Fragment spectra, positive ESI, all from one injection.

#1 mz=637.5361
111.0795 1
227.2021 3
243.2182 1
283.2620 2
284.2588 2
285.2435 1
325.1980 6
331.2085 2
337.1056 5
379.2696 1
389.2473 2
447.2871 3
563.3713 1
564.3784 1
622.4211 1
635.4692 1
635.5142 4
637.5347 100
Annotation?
Ion formula probably C39H73O6+. This scan alone may not settle the call. Retention time: 11.9 min.

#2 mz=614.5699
167.1052 4 C10H15O2+
285.0098 4
309.2781 100 C20H37O2+
310.2836 23
331.2184 4
337.1020 5
Which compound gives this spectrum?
Ion formula probably C37H76NO5+. Retention time: 12.3 min.

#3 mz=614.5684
109.1081 5
112.0827 5
151.1123 7 C10H15O+
165.1217 6
177.1141 5
215.1739 5
239.1376 7
283.2664 8
301.0552 5
303.1930 5
309.2771 100 C20H37O2+
310.2810 19
327.1952 5
329.2075 7
356.0689 5
357.0703 8
611.4797 7
612.5055 8
Annotation?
Ion formula probably C37H76NO5+. Retention time: 12.4 min.

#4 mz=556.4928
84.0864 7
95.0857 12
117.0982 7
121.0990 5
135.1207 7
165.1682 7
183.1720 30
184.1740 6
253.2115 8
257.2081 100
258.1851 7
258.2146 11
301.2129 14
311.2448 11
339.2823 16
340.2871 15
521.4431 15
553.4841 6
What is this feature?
Composition C33H66NO5+; not identified further. Much of the strong signal is not assigned to this ion. Retention time: 12.2 min.

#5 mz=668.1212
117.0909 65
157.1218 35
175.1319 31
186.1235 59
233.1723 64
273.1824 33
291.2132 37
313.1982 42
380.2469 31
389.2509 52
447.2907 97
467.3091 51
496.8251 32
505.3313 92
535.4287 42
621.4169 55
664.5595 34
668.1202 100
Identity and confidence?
Low-mass fragments fit 157.1218 C9H17O2+, 117.0909 C6H13O2+. Formula: undetermined. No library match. Retention time: 12.2 min.

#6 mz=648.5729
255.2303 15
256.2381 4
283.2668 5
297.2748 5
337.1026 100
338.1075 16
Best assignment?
Ranked ion formulas (unconfirmed): C41H78NO2S+, score 0.66. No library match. Retention time: 12.3 min.

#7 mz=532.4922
110.1033 7
111.0889 9
123.1327 7
184.1741 7
191.1029 8
199.1740 6
207.1400 7
227.1988 100 C14H27O2+
227.2648 9
228.1999 13
228.2230 7
229.2064 6
285.2415 8 C17H33O3+
294.1802 8
321.1729 7
327.0214 8
496.4524 10
530.4510 6
Best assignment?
Tentatively 2-[2-(2-tridecoxyethoxy)ethoxy]ethyl dodecanoate, CCCCCCCCCCCCCOCCOCCOCCOC(=O)CCCCCCCCCCC or a related isomer (C31H62O5, [M+NH4]+). Class: Fatty Acyls. This scan alone may not settle the call. (p = 0.60). Retention time: 12.2 min.
Ranked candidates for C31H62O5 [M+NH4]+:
  2-[2-(2-tridecoxyethoxy)ethoxy]ethyl dodecanoate, CCCCCCCCCCCCCOCCOCCOCCOC(=O)CCCCCCCCCCC 0.60
  none of these 0.40

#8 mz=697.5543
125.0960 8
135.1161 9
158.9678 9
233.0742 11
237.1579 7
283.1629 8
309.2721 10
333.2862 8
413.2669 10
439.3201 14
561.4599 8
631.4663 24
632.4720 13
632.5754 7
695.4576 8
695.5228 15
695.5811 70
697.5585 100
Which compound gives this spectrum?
Low-mass fragments fit 135.1161 C10H15+, 125.0960 C8H13O+. Formula: undetermined. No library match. Retention time: 12.2 min.

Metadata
Organism: Homo sapiens
Mass spectrometer: maXis
Study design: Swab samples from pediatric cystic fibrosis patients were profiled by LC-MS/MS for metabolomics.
Clinical group: pediatric cystic fibrosis
Method: maXis LC-MS/MS
Study: Pediatric CF samples
MassIVE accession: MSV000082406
